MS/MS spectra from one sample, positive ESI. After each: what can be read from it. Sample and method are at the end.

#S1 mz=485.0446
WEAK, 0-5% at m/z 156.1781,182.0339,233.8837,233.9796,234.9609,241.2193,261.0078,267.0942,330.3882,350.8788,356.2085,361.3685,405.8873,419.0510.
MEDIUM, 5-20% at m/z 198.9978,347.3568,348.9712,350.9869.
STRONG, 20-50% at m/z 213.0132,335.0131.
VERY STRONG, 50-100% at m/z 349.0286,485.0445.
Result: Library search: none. Candidate ion formulas, none certain: C17H19NaO13P+ (67% of fragment height).

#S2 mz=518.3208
WEAK, 0-5% at m/z 105.1109,106.1471,109.8793,120.9765,122.8956,136.0285,170.1449,173.0198,190.7813,210.7949,241.9458,272.1975,313.2729 [C19H37O3+],334.2650,347.8228,370.9787,408.8972.
MEDIUM, 5-20% at m/z 146.9821 [C2H5NaO4P+],458.2347.
STRONG, 20-50% at m/z 104.1077 [C5H14NO+],459.2470 [C21H41NaO7P+ (loss of C3H9N)].
VERY STRONG, 50-100% at m/z 518.3203 [precursor].
Result: Likely the lipid LPC 16:0 (C24H50NO7P, [M+Na]+). (p = 0.70).

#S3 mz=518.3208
MEDIUM, 5-20% at m/z 134.8190,151.0447,195.9186,267.1935 [C14H28NaO3+],304.9156,346.0065,374.1830,382.0570,383.7599,431.9813,458.2348,460.2502,470.3979,491.1144,492.3968,500.1119,500.2321.
STRONG, 20-50% at m/z 146.9821 [C2H5NaO4P+],313.2730 [C19H37O3+].
VERY STRONG, 50-100% at m/z 104.1077 [C5H14NO+],459.2471 [C21H41NaO7P+ (loss of C3H9N)],518.3208 [precursor].
Result: Tentatively the lipid LPC 16:0 (C24H50NO7P, [M+Na]+). (p = 0.56).

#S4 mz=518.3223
WEAK, 0-5% at m/z 105.1111,165.0460,415.2210.
MEDIUM, 5-20% at m/z 312.2608,313.2730 [C19H37O3+],458.2350,460.2507.
STRONG, 20-50% at m/z 146.9822 [C2H5NaO4P+].
VERY STRONG, 50-100% at m/z 104.1077 [C5H14NO+],459.2472 [C21H41NaO7P+ (loss of C3H9N)],518.3206 [precursor].
Result: Likely the lipid LPC 16:0 (C24H50NO7P, [M+Na]+). (p = 0.71).

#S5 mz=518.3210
WEAK, 0-5% at m/z 105.1110,416.0162,491.1621,491.1854.
MEDIUM, 5-20% at m/z 146.9822 [C2H5NaO4P+],313.2731 [C19H37O3+],458.2348,460.2508.
VERY STRONG, 50-100% at m/z 104.1077 [C5H14NO+],459.2472 [C21H41NaO7P+ (loss of C3H9N)],518.3205 [precursor].
Result: Likely the lipid LPC 16:0 (C24H50NO7P, [M+Na]+). (p = 0.71).

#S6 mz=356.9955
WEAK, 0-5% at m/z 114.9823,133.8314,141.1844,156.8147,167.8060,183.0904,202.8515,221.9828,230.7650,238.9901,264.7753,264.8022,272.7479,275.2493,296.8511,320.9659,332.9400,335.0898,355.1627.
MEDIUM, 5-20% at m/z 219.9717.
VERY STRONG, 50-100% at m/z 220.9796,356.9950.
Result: Likely inorganic or metal-containing ion. (p = 0.65).

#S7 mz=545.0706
WEAK, 0-5% at m/z 150.9046.
MEDIUM, 5-20% at m/z 125.0084,137.0753,160.2105,179.9485,192.0956,204.9969,231.9121,276.2933,277.1932,320.9044,339.2889,393.1388,394.1262,410.3478,429.2244,487.2852,509.3475.
STRONG, 20-50% at m/z 104.1077,137.0237 [C7H5O3+],485.2630.
VERY STRONG, 50-100% at m/z 273.0388 [C14H9O6+].
Result: Ion formula probably C28H17O12+. (p = 0.68).

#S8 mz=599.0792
MEDIUM, 5-20% at m/z 122.8352,148.9128,186.0719,195.1562,271.3203,295.0211 [C14H8NaO6+],310.9532,346.8434,362.3684,389.2437,454.3689,464.0656,495.8324,536.2509,596.5875.
STRONG, 20-50% at m/z 159.0054 [C7H4NaO3+],173.0211 [C8H6NaO3+],313.0313 [C14H10NaO7+],327.0470 [C15H12NaO7+],449.0468 [C21H14NaO10+].
VERY STRONG, 50-100% at m/z 463.0624 [C22H16NaO10+],599.0787 [precursor].
Result: Ion formula probably C29H20NaO13+. (p = 0.55).

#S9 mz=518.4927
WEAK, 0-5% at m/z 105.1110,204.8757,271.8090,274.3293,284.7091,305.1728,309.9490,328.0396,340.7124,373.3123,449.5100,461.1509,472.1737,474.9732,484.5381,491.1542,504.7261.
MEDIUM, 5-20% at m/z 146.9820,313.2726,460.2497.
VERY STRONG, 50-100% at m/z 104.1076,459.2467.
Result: Ion formula probably C34H64NO2+. This spectrum alone may not be enough to confirm it.

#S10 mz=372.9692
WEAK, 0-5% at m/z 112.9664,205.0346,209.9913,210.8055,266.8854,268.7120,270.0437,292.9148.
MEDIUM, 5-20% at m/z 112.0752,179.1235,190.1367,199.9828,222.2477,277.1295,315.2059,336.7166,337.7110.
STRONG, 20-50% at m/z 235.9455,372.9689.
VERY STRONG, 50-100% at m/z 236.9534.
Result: Likely inorganic or metal-containing ion. (p = 0.65).

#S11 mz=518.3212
MEDIUM, 5-20% at m/z 101.9436,108.9724,196.8179,205.8729,235.0181,237.7318,263.8983,288.8022,290.2126,310.7479,318.7022,321.0530,371.3834,429.1378,441.1790,453.7949,458.2352,460.2516,466.8293.
VERY STRONG, 50-100% at m/z 104.1077 [C5H14NO+],459.2470 [C21H41NaO7P+ (loss of C3H9N)],518.3204 [precursor].
Result: Likely the lipid LPC 16:0 (C24H50NO7P, [M+Na]+). (p = 0.90).

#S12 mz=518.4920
WEAK, 0-5% at m/z 145.0327,151.9301,220.2180,231.9280,261.1804,298.1695,299.8459,370.0174,391.9704,393.3468,427.6974,432.4402,475.9901,505.0888.
MEDIUM, 5-20% at m/z 146.9820,240.9618,284.0652,330.8292,427.1707,460.2509.
VERY STRONG, 50-100% at m/z 104.1077 [C5H14NO+],459.2472.
Result: Ion formula probably C34H64NO2+. This spectrum alone may not be enough to confirm it. (p = 0.73).

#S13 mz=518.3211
WEAK, 0-5% at m/z 111.9545,146.9820 [C2H5NaO4P+],208.2278,226.2594,245.2781,257.8694,263.0351,266.9966,271.3381,313.2728 [C19H37O3+],350.8752,382.0743,404.8604,449.0458,458.2346,482.4686,498.7850,501.3016,513.6796.
STRONG, 20-50% at m/z 459.2469 [C21H41NaO7P+ (loss of C3H9N)].
VERY STRONG, 50-100% at m/z 104.1076 [C5H14NO+],518.3203 [precursor].
Result: Likely the lipid LPC 16:0 (C24H50NO7P, [M+Na]+). (p = 0.70).

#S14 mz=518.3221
WEAK, 0-5% at m/z 192.2408,237.0208,247.1655,248.0526,284.2336,291.9980,294.9500,306.6997,313.2727,352.9011,367.2170,391.2766,407.7611,430.2698 [C20H42NNaO5P+ (loss of C4H8O2)],458.9804,515.4729.
MEDIUM, 5-20% at m/z 105.1111,458.2347.
STRONG, 20-50% at m/z 146.9821 [C2H5NaO4P+].
VERY STRONG, 50-100% at m/z 104.1077 [C5H14NO+],459.2473 [C21H41NaO7P+ (loss of C3H9N)],518.3206 [precursor].
Result: Tentatively the lipid LPC 16:0 (C24H50NO7P, [M+Na]+). (p = 0.69).

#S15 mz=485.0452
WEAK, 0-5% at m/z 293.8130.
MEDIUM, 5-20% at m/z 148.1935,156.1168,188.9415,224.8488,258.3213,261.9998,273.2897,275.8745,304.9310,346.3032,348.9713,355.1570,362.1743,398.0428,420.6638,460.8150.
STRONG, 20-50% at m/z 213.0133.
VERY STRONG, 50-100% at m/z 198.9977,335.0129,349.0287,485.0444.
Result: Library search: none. Candidate ion formulas, none certain: C17H19NaO13P+ (57% of fragment height).

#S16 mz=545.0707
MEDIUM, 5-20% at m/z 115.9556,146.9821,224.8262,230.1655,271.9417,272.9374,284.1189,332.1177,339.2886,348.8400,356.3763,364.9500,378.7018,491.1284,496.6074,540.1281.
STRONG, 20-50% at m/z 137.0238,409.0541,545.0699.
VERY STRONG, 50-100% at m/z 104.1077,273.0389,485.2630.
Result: Ion formula probably C28H17O12+.

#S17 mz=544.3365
MEDIUM, 5-20% at m/z 110.0839,114.8834,121.9363,173.0199,192.1526,222.1632,225.0173,255.2530,257.9075,339.1567 [C14H28O7P+],339.2888 [C21H39O3+],398.7334,403.9965,425.9488,447.3952,481.2202,486.2654,509.2429.
STRONG, 20-50% at m/z 104.1076 [C5H14NO+],146.9821 [C2H5NaO4P+].
VERY STRONG, 50-100% at m/z 485.2626 [C23H43NaO7P+ (loss of C3H9N)],544.3358 [precursor].
Result: Likely the lipid LPC 18:1 (C26H52NO7P, [M+Na]+). (p = 0.74).

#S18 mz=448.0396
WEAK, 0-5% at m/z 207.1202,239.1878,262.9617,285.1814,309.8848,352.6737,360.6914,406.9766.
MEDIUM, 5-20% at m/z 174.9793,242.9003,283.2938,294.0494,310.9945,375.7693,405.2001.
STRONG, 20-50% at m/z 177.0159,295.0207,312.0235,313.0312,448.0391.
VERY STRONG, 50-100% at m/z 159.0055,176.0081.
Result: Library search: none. Candidate ion formulas, none certain: C17H16NNaO10P+ (69% of fragment height); C18H16ClNNaO9+ (69% of fragment height).

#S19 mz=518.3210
WEAK, 0-5% at m/z 111.1482,111.8964,188.0224,194.1613,205.9477,206.8652,239.8696,262.8278,265.2431,308.0551,313.2731 [C19H37O3+],363.6692,391.0591,415.7192,455.9865,460.2505,491.1655.
MEDIUM, 5-20% at m/z 146.9822 [C2H5NaO4P+],458.2349.
VERY STRONG, 50-100% at m/z 104.1077 [C5H14NO+],459.2473 [C21H41NaO7P+ (loss of C3H9N)],518.3206 [precursor].
Result: Tentatively the lipid LPC 16:0 (C24H50NO7P, [M+Na]+). (p = 0.69).

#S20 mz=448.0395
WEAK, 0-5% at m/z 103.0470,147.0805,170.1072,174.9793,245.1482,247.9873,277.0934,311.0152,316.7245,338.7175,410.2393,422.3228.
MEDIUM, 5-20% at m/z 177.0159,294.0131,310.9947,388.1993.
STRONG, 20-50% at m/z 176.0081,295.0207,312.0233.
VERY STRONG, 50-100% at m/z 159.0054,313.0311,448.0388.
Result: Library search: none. No formula scored well.

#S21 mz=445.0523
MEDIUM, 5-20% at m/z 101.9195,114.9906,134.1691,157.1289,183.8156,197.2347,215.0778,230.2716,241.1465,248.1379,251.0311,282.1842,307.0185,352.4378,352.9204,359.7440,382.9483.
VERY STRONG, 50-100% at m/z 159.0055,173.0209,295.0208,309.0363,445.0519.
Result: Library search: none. Candidate ion formulas, none certain: C22H14NaO9+ (48% of fragment height).

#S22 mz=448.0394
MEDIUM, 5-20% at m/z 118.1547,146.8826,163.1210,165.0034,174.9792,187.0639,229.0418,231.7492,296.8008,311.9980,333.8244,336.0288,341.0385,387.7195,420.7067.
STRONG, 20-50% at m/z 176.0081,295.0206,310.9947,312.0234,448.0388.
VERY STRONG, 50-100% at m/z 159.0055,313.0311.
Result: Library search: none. No formula scored well.

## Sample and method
Organism or sample type: Bathymodiolus puteoserpentis
Method: AP-MALDI imaging, DHB matrix, positive mode
Title: MetaboLights MTBLS805 - GNPS Spatial metabolomics of in situ, host-microbe interactions (On-tissue MALDI imaging MS/MS assay)
